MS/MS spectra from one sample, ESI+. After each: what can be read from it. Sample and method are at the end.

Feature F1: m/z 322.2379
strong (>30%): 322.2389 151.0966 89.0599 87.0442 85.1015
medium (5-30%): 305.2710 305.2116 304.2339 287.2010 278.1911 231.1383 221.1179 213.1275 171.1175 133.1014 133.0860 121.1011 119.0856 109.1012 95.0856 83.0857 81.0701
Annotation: Likely formula C19H28O3 ([M+NH4]+, ion C19H32NO3+). Confidence 0.95. It comes off at 616 s.
Peak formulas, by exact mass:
- m/z 322.2389 C19H32NO3+ (precursor)
- m/z 305.2116 C19H29O3+ (loss of NH3)
- m/z 287.2010 C19H27O2+ (loss of H2O + NH3)
- m/z 221.1179 C13H17O3+
- m/z 171.1175 C13H15+
- m/z 119.0856 C9H11+
- m/z 109.1012 C8H13+
- m/z 95.0856 C7H11+
- m/z 87.0442 C4H7O2+
- m/z 85.1015 C6H13+
- m/z 83.0857 C6H11+
- m/z 81.0701 C6H9+

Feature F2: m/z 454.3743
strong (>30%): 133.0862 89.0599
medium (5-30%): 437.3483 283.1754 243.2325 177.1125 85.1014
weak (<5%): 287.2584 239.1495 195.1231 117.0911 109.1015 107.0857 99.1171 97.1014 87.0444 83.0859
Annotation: [M+NH4]+ of C23H48O7; a weak lead is CCCCCCCCCCCOCCOCCOCCOCCOCCOCCO or something close to it. Confidence 0.66. It comes off at 630 s.
Peak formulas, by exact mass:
- m/z 437.3483 C23H49O7+ (loss of NH3)
- m/z 283.1754 C12H27O7+
- m/z 243.2325 C15H31O2+
- m/z 239.1495 C10H23O6+
- m/z 177.1125 C8H17O4+
- m/z 89.0599 C4H9O2+
- m/z 85.1014 C6H13+
Possible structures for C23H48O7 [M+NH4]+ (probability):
- CCCCCCCCCCCOCCOCCOCCOCCOCCOCCO (66%)
- not listed (34%)

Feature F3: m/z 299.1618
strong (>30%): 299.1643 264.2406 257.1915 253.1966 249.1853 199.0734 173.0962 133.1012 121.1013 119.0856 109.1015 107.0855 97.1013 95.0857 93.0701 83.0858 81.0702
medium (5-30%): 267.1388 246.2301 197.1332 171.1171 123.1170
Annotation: Composition C12H28O6P+; not identified further. Likely class: Organic phosphoric acids and derivatives. This scan alone may not settle the call. Confidence 0.98. It comes off at 621 s.
Peak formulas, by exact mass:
- m/z 299.1643 C12H28O6P+ (precursor)
- m/z 199.0734 C6H16O5P+
- m/z 123.1170 C9H15+
- m/z 119.0856 C9H11+
- m/z 109.1015 C8H13+
- m/z 107.0855 C8H11+
- m/z 97.1013 C7H13+
- m/z 95.0857 C7H11+
- m/z 93.0701 C7H9+
- m/z 83.0858 C6H11+
- m/z 81.0702 C6H9+

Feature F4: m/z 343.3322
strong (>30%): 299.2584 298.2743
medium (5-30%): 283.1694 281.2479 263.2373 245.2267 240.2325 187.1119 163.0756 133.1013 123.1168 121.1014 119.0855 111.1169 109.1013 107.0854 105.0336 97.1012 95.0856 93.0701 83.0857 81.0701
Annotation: Best ion formula, uncertain: C20H43N2O2+. The call may need more than this one scan. Confidence 0.61. It comes off at 615 s.
Peak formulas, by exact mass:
- m/z 298.2743 C18H36NO2+ (loss of C2H7N)
- m/z 240.2325 C15H30NO+
- m/z 123.1168 C9H15+
- m/z 119.0855 C9H11+
- m/z 111.1169 C8H15+
- m/z 109.1013 C8H13+
- m/z 107.0854 C8H11+
- m/z 97.1012 C7H13+
- m/z 95.0856 C7H11+
- m/z 93.0701 C7H9+
- m/z 83.0857 C6H11+
- m/z 81.0701 C6H9+

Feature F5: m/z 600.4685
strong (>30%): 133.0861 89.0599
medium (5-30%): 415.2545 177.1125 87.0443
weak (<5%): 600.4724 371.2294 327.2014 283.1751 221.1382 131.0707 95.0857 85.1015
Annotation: [M+NH4]+ of C30H62O10; probably Polidocanol, CCCCCCCCCCCCOCCOCCOCCOCCOCCOCCOCCOCCOCCO or a near isomer. Likely class: Organooxygen compounds. Confidence 0.86. It comes off at 627 s.
Peak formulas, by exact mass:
- m/z 600.4724 C30H66NO10+ (precursor)
- m/z 415.2545 C18H39O10+
- m/z 177.1125 C8H17O4+
- m/z 89.0599 C4H9O2+
- m/z 87.0443 C4H7O2+
Possible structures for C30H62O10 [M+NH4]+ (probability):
- Polidocanol, CCCCCCCCCCCCOCCOCCOCCOCCOCCOCCOCCOCCOCCO (86%)
- not listed (14%)

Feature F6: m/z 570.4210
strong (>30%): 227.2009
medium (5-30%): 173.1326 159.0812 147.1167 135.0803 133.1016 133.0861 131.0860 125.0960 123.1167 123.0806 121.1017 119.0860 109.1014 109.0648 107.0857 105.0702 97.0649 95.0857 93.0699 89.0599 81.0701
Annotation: Likely formula C28H56O10 ([M+NH4]+, ion C28H60NO10+). Confidence 0.74. It comes off at 629 s.
Peak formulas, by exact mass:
- m/z 227.2009 C14H27O2+
- m/z 173.1326 C13H17+
- m/z 159.0812 C11H11O+
- m/z 147.1167 C11H15+
- m/z 135.0803 C9H11O+
- m/z 131.0860 C10H11+
- m/z 125.0960 C8H13O+
- m/z 123.1167 C9H15+
- m/z 123.0806 C8H11O+
- m/z 119.0860 C9H11+
- m/z 109.1014 C8H13+
- m/z 109.0648 C7H9O+
- m/z 107.0857 C8H11+
- m/z 105.0702 C8H9+
- m/z 97.0649 C6H9O+
- m/z 95.0857 C7H11+
- m/z 93.0699 C7H9+
- m/z 89.0599 C4H9O2+
- m/z 81.0701 C6H9+
Possible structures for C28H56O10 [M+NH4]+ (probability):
- CCCCCCCCCCCC(=O)OCCOCCOCCOCCOCCOCCOCCOCCO (38%)
- not listed (62%)

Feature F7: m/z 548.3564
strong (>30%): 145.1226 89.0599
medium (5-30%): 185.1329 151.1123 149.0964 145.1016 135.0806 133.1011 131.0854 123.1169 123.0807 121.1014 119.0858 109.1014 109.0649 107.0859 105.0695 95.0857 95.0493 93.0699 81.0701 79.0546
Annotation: Likely formula C24H51O10P ([M+NH4]+, ion C24H55NO10P+). This scan alone may not settle the call. Confidence 0.75. It comes off at 619 s.
Peak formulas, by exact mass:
- m/z 185.1329 C14H17+
- m/z 151.1123 C10H15O+
- m/z 149.0964 C10H13O+
- m/z 145.1226 C8H17O2+
- m/z 135.0806 C9H11O+
- m/z 131.0854 C10H11+
- m/z 123.1169 C9H15+
- m/z 123.0807 C8H11O+
- m/z 119.0858 C9H11+
- m/z 109.1014 C8H13+
- m/z 109.0649 C7H9O+
- m/z 107.0859 C8H11+
- m/z 105.0695 C8H9+
- m/z 95.0857 C7H11+
- m/z 95.0493 C6H7O+
- m/z 93.0699 C7H9+
- m/z 89.0599 C4H9O2+
- m/z 81.0701 C6H9+
- m/z 79.0546 C6H7+
Possible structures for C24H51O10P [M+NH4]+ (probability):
- tris[2-(2-butoxyethoxy)ethyl] phosphate, CCCCOCCOCCOP(=O)(OCCOCCOCCCC)OCCOCCOCCCC (21%)
- not listed (79%)

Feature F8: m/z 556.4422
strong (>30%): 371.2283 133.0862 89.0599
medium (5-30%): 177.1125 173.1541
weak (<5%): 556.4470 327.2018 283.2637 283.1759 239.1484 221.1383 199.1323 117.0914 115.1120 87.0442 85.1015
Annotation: [M+NH4]+ of C28H58O9; probably Octaethylene glycol monododecyl ether, CCCCCCCCCCCCOCCOCCOCCOCCOCCOCCOCCOCCO or a near isomer. Likely class: Organooxygen compounds. Confidence 0.74. It comes off at 628 s.
Peak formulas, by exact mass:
- m/z 556.4470 C28H62NO9+ (precursor)
- m/z 371.2283 C16H35O9+
- m/z 177.1125 C8H17O4+
- m/z 173.1541 C10H21O2+
- m/z 89.0599 C4H9O2+
- m/z 87.0442 C4H7O2+
Possible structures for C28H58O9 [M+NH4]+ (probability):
- Octaethylene glycol monododecyl ether, CCCCCCCCCCCCOCCOCCOCCOCCOCCOCCOCCOCCO (74%)
- not listed (26%)

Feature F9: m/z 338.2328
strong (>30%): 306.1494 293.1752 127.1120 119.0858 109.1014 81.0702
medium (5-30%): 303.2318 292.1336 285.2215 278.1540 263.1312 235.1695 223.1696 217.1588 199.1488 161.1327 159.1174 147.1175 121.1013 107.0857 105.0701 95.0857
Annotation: Best ion formula, uncertain: C19H32NO4+. Confidence 0.88. It comes off at 621 s.
Peak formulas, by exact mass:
- m/z 293.1752 C17H25O4+ (loss of C2H7N)
- m/z 235.1695 C15H23O2+
- m/z 223.1696 C14H23O2+
- m/z 217.1588 C15H21O+
- m/z 161.1327 C12H17+
- m/z 159.1174 C12H15+
- m/z 147.1175 C11H15+
- m/z 127.1120 C8H15O+
- m/z 119.0858 C9H11+
- m/z 109.1014 C8H13+
- m/z 107.0857 C8H11+
- m/z 105.0701 C8H9+
- m/z 95.0857 C7H11+
- m/z 81.0702 C6H9+

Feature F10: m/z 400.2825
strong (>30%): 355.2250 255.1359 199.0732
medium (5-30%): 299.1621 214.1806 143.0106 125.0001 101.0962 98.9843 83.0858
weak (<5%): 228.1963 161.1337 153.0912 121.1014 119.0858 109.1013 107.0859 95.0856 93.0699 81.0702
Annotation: Best ion formula, uncertain: C18H43NO6P+. Confidence 0.53. It comes off at 616 s.
Peak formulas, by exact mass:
- m/z 355.2250 C16H36O6P+ (loss of C2H7N)
- m/z 299.1621 C12H28O6P+
- m/z 255.1359 C10H24O5P+
- m/z 214.1806 C12H24NO2+
- m/z 199.0732 C6H16O5P+
- m/z 143.0106 C2H8O5P+
- m/z 125.0001 C2H6O4P+
- m/z 101.0962 C6H13O+
- m/z 98.9843 H4O4P+
- m/z 95.0856 C7H11+
- m/z 83.0858 C6H11+

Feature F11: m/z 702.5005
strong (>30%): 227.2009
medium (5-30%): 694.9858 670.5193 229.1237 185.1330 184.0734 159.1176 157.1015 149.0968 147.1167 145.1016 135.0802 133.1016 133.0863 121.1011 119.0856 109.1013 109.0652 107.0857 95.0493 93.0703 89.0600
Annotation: [M+NH4]+ of C34H68O13; a weak lead is CCCCCCCCCCCC(=O)OCCOCCOCCOCCOCCOCCOCCOCCOCCOCCOCCO or something close to it. Likely class: Fatty Acyls. Confidence 0.51. It comes off at 625 s.
Peak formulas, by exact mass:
- m/z 227.2009 C14H27O2+
- m/z 185.1330 C14H17+
- m/z 184.0734 C9H12O4+•
- m/z 159.1176 C12H15+
- m/z 157.1015 C12H13+
- m/z 149.0968 C10H13O+
- m/z 147.1167 C11H15+
- m/z 135.0802 C9H11O+
- m/z 119.0856 C9H11+
- m/z 109.1013 C8H13+
- m/z 109.0652 C7H9O+
- m/z 107.0857 C8H11+
- m/z 95.0493 C6H7O+
- m/z 93.0703 C7H9+
- m/z 89.0600 C4H9O2+
Possible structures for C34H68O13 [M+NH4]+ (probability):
- CCCCCCCCCCCC(=O)OCCOCCOCCOCCOCCOCCOCCOCCOCCOCCOCCO (34%)
- not listed (66%)

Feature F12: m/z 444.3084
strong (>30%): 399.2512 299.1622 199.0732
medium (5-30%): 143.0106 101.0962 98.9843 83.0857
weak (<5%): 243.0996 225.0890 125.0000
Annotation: Likely formula C20H43O7P ([M+NH4]+, ion C20H47NO7P+). Confidence 0.85. It comes off at 619 s.
Peak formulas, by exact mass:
- m/z 399.2512 C18H40O7P+ (loss of C2H7N)
- m/z 299.1622 C12H28O6P+
- m/z 199.0732 C6H16O5P+
- m/z 143.0106 C2H8O5P+
- m/z 101.0962 C6H13O+
- m/z 98.9843 H4O4P+
- m/z 83.0857 C6H11+
Possible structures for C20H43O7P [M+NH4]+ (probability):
- CCCCCCOCCOP(=O)(OCCOCCCC)OCCOCCCC (in silico) (10%)
- not listed (90%)

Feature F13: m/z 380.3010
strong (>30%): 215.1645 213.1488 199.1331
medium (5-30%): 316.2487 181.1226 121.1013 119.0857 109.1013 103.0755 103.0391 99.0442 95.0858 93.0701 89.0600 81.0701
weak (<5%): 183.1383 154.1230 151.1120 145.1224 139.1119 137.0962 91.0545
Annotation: Likely formula C19H38O6 ([M+NH4]+, ion C19H42NO6+). Some main peaks are unassigned, so the spectrum may be mixed. It comes off at 622 s.

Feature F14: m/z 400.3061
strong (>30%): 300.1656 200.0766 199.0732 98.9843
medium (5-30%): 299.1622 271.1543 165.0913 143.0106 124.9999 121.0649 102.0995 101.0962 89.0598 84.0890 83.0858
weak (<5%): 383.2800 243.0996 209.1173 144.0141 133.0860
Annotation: Likely formula C22H38O5 ([M+NH4]+, ion C22H42NO5+). Some main peaks are unassigned, so the spectrum may be mixed. It comes off at 618 s.

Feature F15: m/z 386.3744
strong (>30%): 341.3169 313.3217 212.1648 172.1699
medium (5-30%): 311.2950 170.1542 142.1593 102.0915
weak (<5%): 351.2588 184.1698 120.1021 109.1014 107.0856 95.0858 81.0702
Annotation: Best ion formula, uncertain: C22H48N3O2+. Confidence 0.85. It comes off at 623 s.
Peak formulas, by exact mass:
- m/z 341.3169 C20H41N2O2+ (loss of C2H7N)
- m/z 313.3217 C19H41N2O+ (loss of C3H7NO)
- m/z 311.2950 C20H39O2+ (loss of C2H9N3)
- m/z 212.1648 C12H22NO2+
- m/z 172.1699 C10H22NO+
- m/z 170.1542 C10H20NO+
- m/z 142.1593 C9H20N+
- m/z 102.0915 C5H12NO+

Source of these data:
Source given for the study: Ocean Environmental Samples
Mass spectrometer: Q Exactive
Method: Q Exactive
Dataset: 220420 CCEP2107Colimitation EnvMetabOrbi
Keywords: Ocean
Repository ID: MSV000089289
